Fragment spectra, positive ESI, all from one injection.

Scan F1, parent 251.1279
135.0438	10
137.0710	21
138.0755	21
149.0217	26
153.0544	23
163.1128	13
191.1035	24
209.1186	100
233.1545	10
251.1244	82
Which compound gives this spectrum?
Precursor loses C2H2O to 209.1186. By mass alone: 163.1128 C11H15O+. Tentative formulas, best first: C14H19O4+ 0.37. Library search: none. Retention 0.5 min.

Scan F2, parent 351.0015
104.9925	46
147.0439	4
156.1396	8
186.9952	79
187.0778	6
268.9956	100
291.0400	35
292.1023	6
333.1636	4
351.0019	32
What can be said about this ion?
Probably not a sample metabolite as such: salt cluster ion, C8H12O8Na5+. (p = 0.88). Retention 0.4 min.

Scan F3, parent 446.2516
119.0862	31	C9H11+
133.1015	32	C10H13+
135.0803	16	C9H11O+
149.0963	14	C10H13O+
281.1415	6
295.1540	7	C16H23O5+ (C9H13NO lost)
411.1772	4
415.2131	7	C24H31O6+ (CH5N lost)
429.2286	100	C25H33O6+ (NH3 lost)
446.2575	27	C25H36NO6+ precursor
What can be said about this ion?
C25H36NO6+; most likely C25H32O6 as [M+NH4]+. No structure assigned. This scan alone may not settle the call. (p = 0.76). Retention 0.9 min.
Ranked candidates for C25H32O6 [M+NH4]+: Cc1ccc(C2OC(C(O)CO)C3OC(c4ccc(C)c(C)c4)OC(C)C3O2)cc1C (0.11); Cc1ccc(C2OC3COC(c4ccc(C(C)C)cc4)OC3C(C(O)CO)O2)cc1C (0.07); Cc1ccc(C2OCC3OC(c4ccc(C(C)C)cc4)OC(C(O)CO)C3O2)cc1C (0.04); other (0.78)

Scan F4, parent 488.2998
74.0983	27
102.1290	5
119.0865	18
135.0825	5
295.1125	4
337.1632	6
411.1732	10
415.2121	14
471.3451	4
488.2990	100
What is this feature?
By mass alone: 119.0865 C9H11+. No confident formula. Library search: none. Retention 0.8 min.

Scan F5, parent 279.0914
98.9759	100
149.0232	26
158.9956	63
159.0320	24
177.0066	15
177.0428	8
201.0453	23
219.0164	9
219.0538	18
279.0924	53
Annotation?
Ion formula C18H16OP+; adduct and structure open. Some main peaks are unassigned, so the spectrum may be mixed. Retention 0.1 min.

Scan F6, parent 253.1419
59.0629	19
91.0549	20	C7H7+ (C7H14O4 lost)
107.0859	31	C8H11+ (C6H10O4 lost)
116.9674	42
119.0850	40	C9H11+ (C5H10O4 lost)
134.9742	16
135.0800	84	C9H11O+ (C5H10O3 lost)
195.0360	59
236.1448	16
253.1429	100	C14H21O4+ precursor
What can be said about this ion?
Tentative composition C14H21O4+. (p = 0.78). Retention 0.5 min.

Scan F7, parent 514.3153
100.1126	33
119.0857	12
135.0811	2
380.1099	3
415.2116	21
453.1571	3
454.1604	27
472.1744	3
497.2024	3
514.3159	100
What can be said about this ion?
By mass alone: 135.0811 C9H11O+, 119.0857 C9H11+, 100.1126 C6H14N+. No confident formula. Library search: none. Retention 0.8 min.

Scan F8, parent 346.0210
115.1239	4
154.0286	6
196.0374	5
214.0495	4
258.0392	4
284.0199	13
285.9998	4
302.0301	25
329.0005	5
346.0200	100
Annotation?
Precursor loses C2H4O2 to 285.9998. By mass alone: 115.1239 C6H15N2+. No confident formula. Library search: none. Retention 0.5 min.

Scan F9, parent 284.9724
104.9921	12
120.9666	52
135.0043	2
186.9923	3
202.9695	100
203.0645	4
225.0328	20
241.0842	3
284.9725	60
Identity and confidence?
Likely inorganic or metal-containing ion. (p = 0.80). Retention 0.4 min.

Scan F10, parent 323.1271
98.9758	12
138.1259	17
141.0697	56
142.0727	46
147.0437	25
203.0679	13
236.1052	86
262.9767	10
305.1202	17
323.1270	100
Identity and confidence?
C20H19O4+; most likely C20H18O4 as [M+H]+. No structure assigned. Retention 0.5 min.

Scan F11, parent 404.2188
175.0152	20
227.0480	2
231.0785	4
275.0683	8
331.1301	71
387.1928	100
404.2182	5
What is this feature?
Likely metal adduct ion. (p = 0.57). Retention 0.8 min.

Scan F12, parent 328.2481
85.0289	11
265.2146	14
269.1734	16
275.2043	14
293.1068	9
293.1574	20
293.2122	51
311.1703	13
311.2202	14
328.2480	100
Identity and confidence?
Tentative composition C18H34NO4+. Retention 0.5 min.

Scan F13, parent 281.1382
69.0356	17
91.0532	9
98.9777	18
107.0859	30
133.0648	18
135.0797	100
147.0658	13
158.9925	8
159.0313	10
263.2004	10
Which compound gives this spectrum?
Tentative formulas, best first: C15H21O5+ 0.88. Top candidate: [M+H]+ of C15H20O5. Assuming C15H21O5+: main product ions: 147.0658 C6H11O4+, 135.0797 C9H11O+, 133.0648 C9H9O+, 107.0859 C8H11+, 91.0532 C7H7+. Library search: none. Retention 0.5 min.

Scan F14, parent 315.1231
105.0344	13	C7H5O+ benzoyl
149.0597	100	C9H9O2+ (piece *CCOC(=O)c1ccccc1)
255.1085	4
297.1243	6
What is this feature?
Likely Diethylene glycol dibenzoate, O=C(OCCOCCOC(=O)c1ccccc1)c1ccccc1 (C18H18O5, [M+H]+). Class: Benzene and substituted derivatives. (p = 0.88). Retention 0.7 min.
Ranked candidates for C18H18O5 [M+H]+: Diethylene glycol dibenzoate, O=C(OCCOCCOC(=O)c1ccccc1)c1ccccc1 (0.88); other (0.12)

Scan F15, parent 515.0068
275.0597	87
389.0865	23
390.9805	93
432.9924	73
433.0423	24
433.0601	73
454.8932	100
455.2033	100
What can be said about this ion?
Probably not a sample metabolite as such: salt cluster ion, C12H18O12Na7+. This scan alone may not settle the call. (p = 0.90). Retention 0.4 min.

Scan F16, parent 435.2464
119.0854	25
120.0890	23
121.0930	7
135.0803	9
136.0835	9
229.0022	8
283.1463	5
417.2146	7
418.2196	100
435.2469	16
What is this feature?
Precursor loses NH3 to 418.2196. By mass alone: 119.0854 C9H11+. No confident formula. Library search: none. Retention 0.6 min.

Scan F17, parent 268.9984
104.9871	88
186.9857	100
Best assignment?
Likely inorganic or metal-containing ion. (p = 0.80). Retention 0.4 min.

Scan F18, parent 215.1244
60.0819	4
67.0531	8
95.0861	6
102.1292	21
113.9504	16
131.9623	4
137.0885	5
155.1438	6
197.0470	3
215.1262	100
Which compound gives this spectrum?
No confident formula. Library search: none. Retention 0.5 min.

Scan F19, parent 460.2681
107.0875	1
119.0854	40	C9H11+
135.0804	13	C9H11O+
281.1377	8	C15H21O5+ (C11H17NO lost)
295.1165	2
397.2030	2
415.2110	62	C24H31O6+ (C2H7N lost)
460.2687	100	C26H38NO6+ precursor
Annotation?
Tentative composition C26H38NO6+. (p = 0.59). Retention 0.6 min.

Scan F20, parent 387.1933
83.0498	3
175.0157	37
227.0461	3
231.0760	5	C12H11N2O3+ (C9H16O2 lost)
275.0684	10	C13H11N2O5+ (C8H16 lost)
313.1232	2
314.1268	2
331.1308	100	C17H19N2O5+ (C4H8 lost)
370.1901	6
387.1934	83	C21H27N2O5+ precursor
Annotation?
Tentative composition C21H27N2O5+. This scan alone may not settle the call. (p = 0.67). Retention 0.7 min.

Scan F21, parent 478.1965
285.1224	3	C16H17N2O3+ (C10H11NO3 lost)
297.1253	13	C17H17N2O3+ (C9H11NO3 lost)
387.1635	4
390.1805	5	C23H24N3O3+ (C3H4O3 lost)
396.0619	3
401.1790	3
414.1699	3
450.2054	20	C25H28N3O5+ (CO lost)
460.1917	18
478.1978	100	C26H28N3O6+ precursor
What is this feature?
Tentative composition C26H28N3O6+. (p = 0.55). Retention 0.4 min.

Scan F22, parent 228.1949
67.0549	21	C5H7+ (C8H19NO2 lost)
83.0859	13	C6H11+ (C7H15NO2 lost)
95.0859	24	C7H11+ (C6H15NO2 lost)
109.1017	19	C8H13+ (C5H13NO2 lost)
133.1023	15	C10H13+ (C3H13NO2 lost)
149.0638	11
175.1477	32	C13H19+ (2 H2O + NH3 lost)
193.1568	35
211.1693	27	C13H23O2+ (NH3 lost)
228.1957	100	C13H26NO2+ precursor
Best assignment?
Ion formula C13H26NO2+; adduct and structure open. Class: Fatty Acyls. (p = 1.00). Retention 0.1 min.

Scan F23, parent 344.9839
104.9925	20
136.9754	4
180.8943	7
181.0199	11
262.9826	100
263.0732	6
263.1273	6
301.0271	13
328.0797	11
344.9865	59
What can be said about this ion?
Likely inorganic or metal-containing ion. This scan alone may not settle the call. (p = 0.78). Retention 0.4 min.

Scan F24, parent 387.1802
105.0711	65	C8H9+
121.0640	6	C8H9O+
327.0919	5
327.1743	8
351.2270	5
352.1476	6
369.0975	5
369.1691	6	C22H25O5+ (H2O lost)
370.2072	5
387.1808	100	C22H27O6+ precursor
Which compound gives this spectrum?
Tentative composition C22H27O6+. (p = 0.61). Retention 0.5 min.
Ranked candidates for C22H26O6 [M+H]+: Cc1ccc(C2OC3COC(c4ccc(C)cc4)OC3C(C(O)CO)O2)cc1 (0.40); Cc1ccc(C2OC3COC(c4ccccc4C)OC3C(C(O)CO)O2)cc1 (0.04); other (0.56)

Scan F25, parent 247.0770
55.0575	5
65.0418	16
91.0549	74	C7H7+ (piece *c1ccc(C)cc1)
109.0669	11
155.0164	45	C7H7O2S+ (piece *S(=O)(=O)c1ccc(C)cc1)
230.1461	7
247.0809	100	C14H15O2S+ precursor
Which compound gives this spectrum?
Likely 1-methyl-4-(4-methylphenyl)sulfonylbenzene, Cc1ccc(S(=O)(=O)c2ccc(C)cc2)cc1 (C14H14O2S, [M+H]+). Class: Benzene and substituted derivatives. (p = 0.78). Retention 0.6 min.
Ranked candidates for C14H14O2S [M+H]+: 1-methyl-4-(4-methylphenyl)sulfonylbenzene, Cc1ccc(S(=O)(=O)c2ccc(C)cc2)cc1 (0.78); other (0.22)

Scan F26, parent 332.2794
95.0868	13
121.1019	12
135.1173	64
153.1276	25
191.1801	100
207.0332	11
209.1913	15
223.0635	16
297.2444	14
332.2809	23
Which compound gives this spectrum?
C18H38NO4+; most likely C18H34O4 as [M+NH4]+. No structure assigned. Retention 0.8 min.

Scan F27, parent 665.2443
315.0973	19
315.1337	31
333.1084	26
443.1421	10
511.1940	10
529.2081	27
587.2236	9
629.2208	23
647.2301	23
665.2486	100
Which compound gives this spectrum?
No confident formula. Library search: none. Retention 0.4 min.

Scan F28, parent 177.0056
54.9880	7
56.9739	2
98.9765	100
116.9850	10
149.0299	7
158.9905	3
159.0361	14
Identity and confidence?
Likely metal adduct ion. (p = 0.59). Retention 0.1 min.

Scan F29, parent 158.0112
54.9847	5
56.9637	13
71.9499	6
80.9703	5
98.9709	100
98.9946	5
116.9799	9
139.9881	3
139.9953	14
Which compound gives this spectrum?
Likely inorganic or metal-containing ion. (p = 0.80). Retention 0.1 min.

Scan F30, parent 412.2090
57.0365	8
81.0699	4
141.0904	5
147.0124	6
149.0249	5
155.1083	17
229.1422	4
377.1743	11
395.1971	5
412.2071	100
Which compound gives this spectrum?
Tentative composition C17H35NO8P+. This scan alone may not settle the call. Retention 0.5 min.

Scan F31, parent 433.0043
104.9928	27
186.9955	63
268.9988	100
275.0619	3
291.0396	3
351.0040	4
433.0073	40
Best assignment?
Probably not a sample metabolite as such: salt cluster ion, C10H15O10Na6+. (p = 0.83). Retention 0.4 min.

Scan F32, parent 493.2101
175.0143	7
331.1314	31
339.0383	6	C11H17O8P2+ (C11H22 lost)
377.0931	19	C15H23O7P2+ (C7H16O lost)
387.1931	18
395.1028	29	C15H25O8P2+ (C7H14 lost)
433.1558	21	C19H31O7P2+ (C3H8O lost)
451.1653	100	C19H33O8P2+ (C3H6 lost)
476.3015	4
493.2104	69	C22H39O8P2+ precursor
Annotation?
Tentative composition C22H39O8P2+. This ion alone may not settle the call. (p = 0.72). Retention 0.9 min.

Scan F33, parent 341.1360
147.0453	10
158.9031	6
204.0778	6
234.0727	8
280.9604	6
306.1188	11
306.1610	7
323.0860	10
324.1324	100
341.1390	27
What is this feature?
Tentative composition C20H21O5+. This ion alone may not settle the call. Retention 0.5 min.

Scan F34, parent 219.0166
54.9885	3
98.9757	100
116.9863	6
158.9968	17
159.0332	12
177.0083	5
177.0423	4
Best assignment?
Likely metal adduct ion. (p = 0.66). Retention 0.1 min.

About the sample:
Study design: Plasma lipidomics of patients with metabolic syndrome across several clinic visits, compared with control subjects. Pooled plasma, experiment pools and lipid standards serve as quality controls.
Run details: run type: pooled QC
Study: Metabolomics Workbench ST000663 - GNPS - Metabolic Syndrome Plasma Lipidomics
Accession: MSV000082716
